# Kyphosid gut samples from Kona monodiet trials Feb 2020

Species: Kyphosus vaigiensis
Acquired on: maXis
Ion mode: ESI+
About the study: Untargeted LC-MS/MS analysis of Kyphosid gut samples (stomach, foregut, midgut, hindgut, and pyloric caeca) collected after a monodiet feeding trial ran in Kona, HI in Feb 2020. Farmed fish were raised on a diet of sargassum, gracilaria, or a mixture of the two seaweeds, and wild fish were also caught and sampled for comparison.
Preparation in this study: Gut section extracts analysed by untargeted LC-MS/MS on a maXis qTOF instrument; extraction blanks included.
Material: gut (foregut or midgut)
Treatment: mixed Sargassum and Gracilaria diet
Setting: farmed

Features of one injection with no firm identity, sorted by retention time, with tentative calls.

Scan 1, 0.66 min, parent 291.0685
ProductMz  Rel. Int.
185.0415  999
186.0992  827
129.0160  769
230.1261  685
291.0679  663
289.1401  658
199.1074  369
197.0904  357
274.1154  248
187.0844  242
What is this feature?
Ion C9H16NaO9+, likely [M+Na]+ of C9H16O9; structure open. Some main peaks are unassigned, so the spectrum may be mixed.

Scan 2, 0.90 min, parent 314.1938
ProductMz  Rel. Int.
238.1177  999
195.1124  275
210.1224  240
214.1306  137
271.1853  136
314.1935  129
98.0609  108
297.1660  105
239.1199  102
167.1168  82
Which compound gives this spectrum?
Best ion formula, uncertain: C12H24N7O3+.
Assigned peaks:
314.1935: C12H24N7O3+ precursor
238.1177: C9H14N6O2+•
214.1306: C8H16N5O2+
210.1224: C8H14N6O+•
98.0609: C5H8NO+
Candidates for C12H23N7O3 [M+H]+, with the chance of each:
NC(=O)NCCCC1NC(=O)C(CCCN=C(N)N)NC1=O (in silico), p=0.18
none of these, p=0.82

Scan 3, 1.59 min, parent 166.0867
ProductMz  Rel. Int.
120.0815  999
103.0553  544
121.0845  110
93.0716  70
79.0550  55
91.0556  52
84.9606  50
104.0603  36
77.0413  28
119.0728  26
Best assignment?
Best ion formula, uncertain: C9H12NO2+. This scan alone may not settle the call.
Assigned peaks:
120.0815: C8H10N+ (CH2O2 lost)
103.0553: C8H7+ (CH5NO2 lost)
79.0550: C6H7+ (C3H5NO2 lost)
Candidates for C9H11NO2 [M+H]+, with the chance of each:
Phenylalanine, NC(Cc1ccccc1)C(=O)O, p=0.37
none of these, p=0.63

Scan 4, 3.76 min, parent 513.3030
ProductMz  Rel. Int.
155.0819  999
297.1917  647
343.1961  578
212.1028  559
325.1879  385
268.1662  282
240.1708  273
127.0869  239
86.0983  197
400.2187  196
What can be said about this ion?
Small ions: 155.0819 C7H11N2O2+, 127.0869 C6H11N2O+. No formula scored well. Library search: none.

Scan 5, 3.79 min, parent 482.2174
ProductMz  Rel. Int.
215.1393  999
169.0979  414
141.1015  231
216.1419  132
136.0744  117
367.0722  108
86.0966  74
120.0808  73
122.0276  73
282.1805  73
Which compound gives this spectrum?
Small ions: 169.0979 C8H13N2O2+, 120.0808 C8H10N+, 86.0966 C5H12N+. No formula scored well. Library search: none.

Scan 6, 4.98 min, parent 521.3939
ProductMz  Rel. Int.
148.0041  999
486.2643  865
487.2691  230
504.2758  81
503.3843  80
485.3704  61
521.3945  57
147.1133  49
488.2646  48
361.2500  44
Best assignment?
Best ion formula, uncertain: C30H53N2O5+. This scan alone may not settle the call. Some main peaks are unassigned, so the spectrum may be mixed.

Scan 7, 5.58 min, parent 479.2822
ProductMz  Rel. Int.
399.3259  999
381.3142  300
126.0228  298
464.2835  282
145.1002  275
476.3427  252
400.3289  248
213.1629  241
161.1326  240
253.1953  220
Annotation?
Best ion formula, uncertain: C27H43O5S+. Another ion of the same compound would help confirm this.

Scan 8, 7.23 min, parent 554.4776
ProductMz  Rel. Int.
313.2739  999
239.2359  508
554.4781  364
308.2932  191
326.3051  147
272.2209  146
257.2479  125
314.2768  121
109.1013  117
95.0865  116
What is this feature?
Best ion formula, uncertain: C33H64NO5+.
Assigned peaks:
554.4781: C33H64NO5+ precursor
326.3051: C20H40NO2+
313.2739: C19H37O3+
257.2479: C16H33O2+
109.1013: C8H13+
95.0865: C7H11+

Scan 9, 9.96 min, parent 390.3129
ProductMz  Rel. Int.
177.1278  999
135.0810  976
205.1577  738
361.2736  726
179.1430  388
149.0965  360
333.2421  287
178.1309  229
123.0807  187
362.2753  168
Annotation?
Small ions: 149.0965 C10H13O+, 135.0810 C9H11O+, 123.0807 C8H11O+. No formula scored well. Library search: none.
